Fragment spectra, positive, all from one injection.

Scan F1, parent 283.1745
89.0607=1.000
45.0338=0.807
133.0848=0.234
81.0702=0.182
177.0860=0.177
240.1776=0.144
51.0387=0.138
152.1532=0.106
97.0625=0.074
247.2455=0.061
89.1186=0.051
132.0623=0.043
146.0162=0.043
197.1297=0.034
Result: Likely Hexaethylene glycol, OCCOCCOCCOCCOCCOCCO (C12H26O7, [M+H]+). Likely class: Organooxygen compounds. A better scan would help confirm this. (p = 0.79). Elutes at 57.5 min.
Chance of each structure for C12H26O7 [M+H]+: Hexaethylene glycol, OCCOCCOCCOCCOCCOCCO, p=0.79; not listed, p=0.21
Peak formulas, by exact mass: 133.0848: C6H13O3+ (piece *CCOCCOCCO); 89.0607: C4H9O2+ (piece *CCOCCO); 81.0702: C6H9+; 45.0338: C2H5O+

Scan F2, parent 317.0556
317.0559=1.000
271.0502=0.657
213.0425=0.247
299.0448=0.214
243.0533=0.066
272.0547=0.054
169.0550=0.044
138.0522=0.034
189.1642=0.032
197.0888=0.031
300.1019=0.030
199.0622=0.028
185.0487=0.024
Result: Neutral losses: H2O to 299.0448, CH2O2 to 271.0502. Ranked ion formulas (unconfirmed): C10H13N4O6S+ (81% of fragment height). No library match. Elutes at 57.5 min.

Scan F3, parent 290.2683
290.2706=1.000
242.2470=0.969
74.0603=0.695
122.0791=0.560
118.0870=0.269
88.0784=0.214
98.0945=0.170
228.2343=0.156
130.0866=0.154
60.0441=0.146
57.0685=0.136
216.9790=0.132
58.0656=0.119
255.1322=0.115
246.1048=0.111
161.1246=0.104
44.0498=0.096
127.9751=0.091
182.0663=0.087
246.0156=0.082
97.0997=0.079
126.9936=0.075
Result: Tentative composition C16H36NO3+. (p = 0.74). Elutes at 57.5 min.
Peak formulas, by exact mass: 290.2706: C16H36NO3+ precursor; 242.2470: C15H32NO+ loss of CH4O2; 130.0866: C6H12NO2+; 118.0870: C5H12NO2+; 74.0603: C3H8NO+; 60.0441: C2H6NO+; 58.0656: C3H8N+; 44.0498: C2H6N+

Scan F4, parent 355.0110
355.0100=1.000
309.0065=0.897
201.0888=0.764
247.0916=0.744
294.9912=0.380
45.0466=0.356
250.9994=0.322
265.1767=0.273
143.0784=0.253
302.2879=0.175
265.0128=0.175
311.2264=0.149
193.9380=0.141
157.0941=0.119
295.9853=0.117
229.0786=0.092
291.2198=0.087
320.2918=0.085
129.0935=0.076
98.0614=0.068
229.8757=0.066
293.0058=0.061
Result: Neutral losses: CH2O2 to 309.0065, C2H4O2 to 294.9912. Formula: undetermined. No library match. Elutes at 57.6 min.

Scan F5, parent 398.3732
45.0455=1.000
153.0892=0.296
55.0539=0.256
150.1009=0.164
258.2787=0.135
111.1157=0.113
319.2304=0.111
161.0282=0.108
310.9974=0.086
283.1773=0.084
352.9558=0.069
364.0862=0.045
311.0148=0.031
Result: Low-mass fragments fit 111.1157 C8H15+, 55.0539 C4H7+. Ranked ion formulas (unconfirmed): C23H48N3O2+ (53% of fragment height). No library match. Elutes at 57.6 min.

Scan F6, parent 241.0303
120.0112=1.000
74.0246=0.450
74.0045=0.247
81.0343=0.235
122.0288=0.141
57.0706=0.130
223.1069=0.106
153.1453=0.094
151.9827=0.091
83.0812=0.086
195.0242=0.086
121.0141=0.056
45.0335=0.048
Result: Likely Cystine, NC(CSSCC(N)C(=O)O)C(=O)O (C6H12N2O4S2, [M+H]+). Likely class: Carboxylic acids and derivatives. (p = 0.80). Elutes at 57.6 min.
Chance of each structure for C6H12N2O4S2 [M+H]+: Cystine, NC(CSSCC(N)C(=O)O)C(=O)O, p=0.80; not listed, p=0.20
Peak formulas, by exact mass: 195.0242: C5H11N2O2S2+ loss of CH2O2; 151.9827: C3H6NO2S2+ loss of C3H7NO2; 120.0112: C3H6NO2S+; 81.0343: C5H5O+; 74.0246: C2H4NO2+; 57.0706: C4H9+; 45.0335: C2H5O+

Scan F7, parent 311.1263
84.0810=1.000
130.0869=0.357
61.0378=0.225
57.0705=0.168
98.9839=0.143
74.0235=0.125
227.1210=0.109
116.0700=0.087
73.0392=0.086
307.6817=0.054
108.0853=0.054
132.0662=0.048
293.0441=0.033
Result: Low-mass fragments fit 130.0869 C6H12NO2+, 116.0700 C5H10NO2+, 84.0810 C5H10N+, 74.0235 C2H4NO2+, 73.0392 C2H5N2O+, 57.0705 C4H9+. Ranked ion formulas (unconfirmed): C11H23N2O6S+ (66% of fragment height). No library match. Elutes at 57.7 min.

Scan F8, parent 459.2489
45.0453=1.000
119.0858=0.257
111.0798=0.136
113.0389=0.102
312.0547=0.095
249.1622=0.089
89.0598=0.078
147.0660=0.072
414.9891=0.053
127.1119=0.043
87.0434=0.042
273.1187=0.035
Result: Low-mass fragments fit 119.0858 C9H11+, 113.0389 C9H5+, 89.0598 C4H9O2+. Ranked ion formulas (unconfirmed): C25H35N2O6+ (71% of fragment height). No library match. Elutes at 57.8 min.

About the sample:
Organism or sample type: Homo sapiens
Acquired on: 6545 Q-TOF LC/MS
Dose: 20 uL injection
Study: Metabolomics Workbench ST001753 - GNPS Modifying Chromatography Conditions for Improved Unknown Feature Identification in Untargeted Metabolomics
